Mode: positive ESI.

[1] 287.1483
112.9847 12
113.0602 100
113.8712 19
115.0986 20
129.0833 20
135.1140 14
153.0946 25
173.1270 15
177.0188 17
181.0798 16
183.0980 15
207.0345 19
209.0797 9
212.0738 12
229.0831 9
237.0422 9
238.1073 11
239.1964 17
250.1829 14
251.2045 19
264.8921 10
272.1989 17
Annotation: Tentatively C=C(C)C(=O)OCCOCCOCCOC(=O)C(=C)C (C14H22O6, [M+H]+). Some main peaks are unassigned, so the spectrum may be mixed. Elutes at 99 s.

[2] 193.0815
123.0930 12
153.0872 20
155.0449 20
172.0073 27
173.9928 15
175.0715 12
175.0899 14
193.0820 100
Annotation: Best ion formula, uncertain: C9H14NaO3+. Another ion of the same compound would help confirm this. Elutes at 118 s.

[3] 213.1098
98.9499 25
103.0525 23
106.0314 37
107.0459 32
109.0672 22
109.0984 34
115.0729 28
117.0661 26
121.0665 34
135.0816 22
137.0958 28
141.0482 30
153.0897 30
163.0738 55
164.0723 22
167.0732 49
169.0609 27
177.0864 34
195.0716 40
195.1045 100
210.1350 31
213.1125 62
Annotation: Best ion formula, uncertain: C11H17O4+. This scan alone may not settle the call. Some main peaks are unassigned, so the spectrum may be mixed. Elutes at 137 s.

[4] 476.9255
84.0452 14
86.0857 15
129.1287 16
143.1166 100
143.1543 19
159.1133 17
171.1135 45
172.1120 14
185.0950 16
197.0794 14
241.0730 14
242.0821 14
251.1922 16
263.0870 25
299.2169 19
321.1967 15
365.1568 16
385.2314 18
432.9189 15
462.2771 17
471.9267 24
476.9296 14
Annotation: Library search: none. No confident formula. Fragments with one fitting formula: 143.1543 C8H19N2+, 84.0452 C4H6NO+. Elutes at 152 s.

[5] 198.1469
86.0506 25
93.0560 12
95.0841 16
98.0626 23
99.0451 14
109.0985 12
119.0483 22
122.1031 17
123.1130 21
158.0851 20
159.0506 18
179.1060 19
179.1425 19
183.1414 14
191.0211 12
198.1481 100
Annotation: Best ion formula, uncertain: C11H20NO2+. This scan alone may not settle the call. Elutes at 221 s.

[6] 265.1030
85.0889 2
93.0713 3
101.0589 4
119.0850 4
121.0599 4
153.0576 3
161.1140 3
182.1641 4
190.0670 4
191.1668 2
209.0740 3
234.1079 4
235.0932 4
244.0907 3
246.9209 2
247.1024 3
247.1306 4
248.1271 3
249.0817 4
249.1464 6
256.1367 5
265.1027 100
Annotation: Best ion formula, uncertain: C12H18NaO5+. Another ion of the same compound would help confirm this. Elutes at 270 s.

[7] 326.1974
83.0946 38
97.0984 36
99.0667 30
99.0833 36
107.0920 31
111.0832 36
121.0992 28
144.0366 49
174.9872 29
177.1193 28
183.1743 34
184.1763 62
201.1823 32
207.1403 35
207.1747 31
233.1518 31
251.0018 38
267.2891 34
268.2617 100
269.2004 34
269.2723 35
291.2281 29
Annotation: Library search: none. No confident formula. Elutes at 319 s.

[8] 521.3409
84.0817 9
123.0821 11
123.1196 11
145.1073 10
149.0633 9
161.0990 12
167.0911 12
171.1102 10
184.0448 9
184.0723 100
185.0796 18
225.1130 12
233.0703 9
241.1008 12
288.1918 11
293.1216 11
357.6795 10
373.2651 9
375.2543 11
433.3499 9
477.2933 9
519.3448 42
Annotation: Best ion formula, uncertain: C26H51NO7P+. The selected precursor is its M+1 isotope peak. (p = 0.55). Elutes at 335 s.

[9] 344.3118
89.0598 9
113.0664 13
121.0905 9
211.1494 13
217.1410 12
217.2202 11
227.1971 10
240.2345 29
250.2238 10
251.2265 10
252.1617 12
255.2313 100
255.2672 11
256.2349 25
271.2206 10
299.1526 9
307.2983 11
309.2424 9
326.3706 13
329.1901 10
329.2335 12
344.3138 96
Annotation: Best ion formula, uncertain: C20H42NO3+. This scan alone may not settle the call. Elutes at 340 s.

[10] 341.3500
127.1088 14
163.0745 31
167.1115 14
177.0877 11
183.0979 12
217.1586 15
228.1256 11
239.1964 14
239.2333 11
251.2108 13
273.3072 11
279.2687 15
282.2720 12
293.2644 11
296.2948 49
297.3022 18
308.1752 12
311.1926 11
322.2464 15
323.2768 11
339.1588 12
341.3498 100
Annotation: Ion formula C21H45N2O+; adduct and structure open. This scan alone may not settle the call. Some main peaks are unassigned, so the spectrum may be mixed. Elutes at 360 s.

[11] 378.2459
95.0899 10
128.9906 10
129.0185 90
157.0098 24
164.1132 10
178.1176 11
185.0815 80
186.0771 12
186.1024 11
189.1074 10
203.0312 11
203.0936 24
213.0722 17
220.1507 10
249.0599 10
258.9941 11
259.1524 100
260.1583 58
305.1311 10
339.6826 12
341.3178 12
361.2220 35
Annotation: Best ion formula, uncertain: C18H36NO7+. (p = 0.87). Elutes at 378 s.
Annotated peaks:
- 361.2220: C18H33O7+ (loss of NH3)
- 259.1524: C13H23O5+
- 186.0771: C8H12NO4+
- 185.0815: C9H13O4+
- 129.0185: C5H5O4+

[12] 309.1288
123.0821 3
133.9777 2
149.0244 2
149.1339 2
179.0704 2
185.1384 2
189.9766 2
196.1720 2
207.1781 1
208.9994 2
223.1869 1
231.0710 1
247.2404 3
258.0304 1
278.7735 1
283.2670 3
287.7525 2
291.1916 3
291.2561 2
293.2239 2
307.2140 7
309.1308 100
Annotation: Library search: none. No confident formula. Fragments with one fitting formula: 149.1339 C11H17+, 123.0821 C8H11O+. Elutes at 414 s.

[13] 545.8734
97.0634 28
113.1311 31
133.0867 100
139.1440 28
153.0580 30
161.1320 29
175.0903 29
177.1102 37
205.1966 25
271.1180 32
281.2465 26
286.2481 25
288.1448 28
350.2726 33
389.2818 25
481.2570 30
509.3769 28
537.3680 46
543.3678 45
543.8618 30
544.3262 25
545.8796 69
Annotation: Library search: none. No confident formula. Fragments with one fitting formula: 113.1311 C8H17+. Elutes at 426 s.

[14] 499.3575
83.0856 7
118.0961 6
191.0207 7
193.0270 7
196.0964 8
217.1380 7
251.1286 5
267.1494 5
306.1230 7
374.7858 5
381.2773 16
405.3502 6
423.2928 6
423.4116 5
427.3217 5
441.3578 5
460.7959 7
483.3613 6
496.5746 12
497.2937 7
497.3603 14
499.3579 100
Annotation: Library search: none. No confident formula. Fragments with one fitting formula: 118.0961 C4H12N3O+, 83.0856 C6H11+. Elutes at 473 s.

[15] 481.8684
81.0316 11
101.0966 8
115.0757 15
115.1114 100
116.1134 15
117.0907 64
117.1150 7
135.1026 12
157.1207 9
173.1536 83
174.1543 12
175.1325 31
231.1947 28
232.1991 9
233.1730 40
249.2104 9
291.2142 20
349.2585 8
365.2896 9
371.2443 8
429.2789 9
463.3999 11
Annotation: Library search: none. No confident formula. Fragments with one fitting formula: 117.1150 C4H13N4+. Elutes at 481 s.

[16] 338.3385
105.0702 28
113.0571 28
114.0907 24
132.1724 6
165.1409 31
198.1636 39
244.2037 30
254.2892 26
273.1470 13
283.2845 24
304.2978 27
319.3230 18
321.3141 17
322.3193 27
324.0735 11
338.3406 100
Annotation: Best ion formula, uncertain: C22H44NO+. This scan alone may not settle the call. Elutes at 504 s.

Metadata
Source: Homo sapiens
Acquired on: maXis
Clinical group: healthy
Material: skin swab, lower back
Method: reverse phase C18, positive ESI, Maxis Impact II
Time: Week 3
Data set: Lululemon clothes study
Repository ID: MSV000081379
